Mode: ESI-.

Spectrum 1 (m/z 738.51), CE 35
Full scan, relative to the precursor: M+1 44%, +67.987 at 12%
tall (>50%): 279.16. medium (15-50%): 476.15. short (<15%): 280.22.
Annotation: Best ion formula, uncertain: C41H73NO8P-. The call may need more than this one scan. Estimated probability 0.62. tR 75.8 min.

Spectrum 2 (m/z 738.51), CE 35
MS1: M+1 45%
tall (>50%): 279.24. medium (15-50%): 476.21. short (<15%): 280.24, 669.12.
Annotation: Best ion formula, uncertain: C41H73NO8P-. The call may need more than this one scan. tR 77.1 min.

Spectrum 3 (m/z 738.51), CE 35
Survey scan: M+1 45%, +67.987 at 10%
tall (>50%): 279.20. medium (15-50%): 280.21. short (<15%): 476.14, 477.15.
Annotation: Best ion formula, uncertain: C41H73NO8P-. The call may need more than this one scan. Estimated probability 0.69. tR 78.4 min.

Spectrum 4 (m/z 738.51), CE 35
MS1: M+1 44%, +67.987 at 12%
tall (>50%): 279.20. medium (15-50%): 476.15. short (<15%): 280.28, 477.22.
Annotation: Best ion formula, uncertain: C41H73NO8P-. The call may need more than this one scan. Estimated probability 0.73. tR 75.4 min.

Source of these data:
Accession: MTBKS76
